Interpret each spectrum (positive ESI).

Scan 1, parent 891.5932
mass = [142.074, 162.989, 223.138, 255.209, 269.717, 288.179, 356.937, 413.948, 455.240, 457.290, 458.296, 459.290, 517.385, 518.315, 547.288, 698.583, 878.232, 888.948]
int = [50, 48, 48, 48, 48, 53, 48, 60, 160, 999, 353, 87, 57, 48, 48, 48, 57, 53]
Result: C52H84NaO10+; most likely C26H42O5 as [2M+Na]+. No structure assigned. This ion alone may not settle the call. Confidence 0.78. Retention 8.6 min.

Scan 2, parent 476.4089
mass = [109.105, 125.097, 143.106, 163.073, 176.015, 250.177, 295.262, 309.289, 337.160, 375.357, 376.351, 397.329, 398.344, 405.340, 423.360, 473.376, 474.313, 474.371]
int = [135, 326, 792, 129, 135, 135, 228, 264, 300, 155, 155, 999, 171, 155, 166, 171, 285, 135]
annotation = ["", "C8H13O+", "C8H15O2+", "C10H11O2+", "", "C15H24NO2+", "C19H35O2+ (loss of C11H19NO)", "", "", "C26H47O+ (loss of C4H7NO2)", "", "", "C27H44NO+ (loss of C3H10O2)", "", "C30H47O+ (loss of 2 H2O + NH3)", "", "", ""]
Result: Ion formula probably C30H54NO3+. Confidence 0.60. Retention 8.8 min.
Chance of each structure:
  CC(C)(O)C1CCC(C)(C2CCC3(C)C2C(O)CC2C4(C)CCC(N)C(C)(C)C4CCC23C)O1 as [M+H]+ (29%)
  CC(C)(O)C1CCC(C)(C2CCC3(C)C2C(N)CC2C4(C)CCC(O)C(C)(C)C4CCC23C)O1 as [M+H]+ (9%)
  ocotillone, CC(C)(O)C1CCC(C)(C2CCC3(C)C2CCC2C4(C)CCC(=O)C(C)(C)C4CCC23C)O1 as [M+NH4]+ (7%)
  other (55%)

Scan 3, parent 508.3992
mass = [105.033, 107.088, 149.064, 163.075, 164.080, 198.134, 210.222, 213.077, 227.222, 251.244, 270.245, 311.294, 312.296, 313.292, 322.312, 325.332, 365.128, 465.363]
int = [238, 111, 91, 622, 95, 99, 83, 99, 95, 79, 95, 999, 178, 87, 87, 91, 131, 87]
annotation = ["C7H5O+", "", "", "C10H11O2+", "", "", "C14H28N+", "", "", "", "", "C20H39O2+ (loss of C10H15NO3)", "", "", "C21H40NO+ (loss of C9H14O4)", "", "", ""]
Result: Ion formula probably C30H54NO5+. Confidence 0.69. Retention 9.5 min.

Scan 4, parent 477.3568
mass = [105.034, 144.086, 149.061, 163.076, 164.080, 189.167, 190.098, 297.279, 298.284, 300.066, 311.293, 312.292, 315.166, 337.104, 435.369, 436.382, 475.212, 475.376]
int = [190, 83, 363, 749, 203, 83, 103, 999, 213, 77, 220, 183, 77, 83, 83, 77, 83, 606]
annotation = ["C7H5O+", "", "C9H9O2+", "C10H11O2+", "", "", "", "C19H37O2+ (loss of C10H12O3)", "", "", "C20H39O2+ (loss of C9H10O3)", "", "", "", "", "", "", ""]
Result: C29H49O5+; most likely C29H48O5 as [M+H]+. No structure assigned. Class: Benzene and substituted derivatives. A better scan would help confirm this. Confidence 0.83. Retention 9.3 min.
Chance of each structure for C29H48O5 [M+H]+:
  CCCCCCCCCCCCCCCC(=O)OCC(C)OCC(C)OC(=O)c1ccccc1 (in silico) (10%)
  other (90%)

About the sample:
Source: Homo sapiens
Acquired on: maXis
Material: skin swab
Title: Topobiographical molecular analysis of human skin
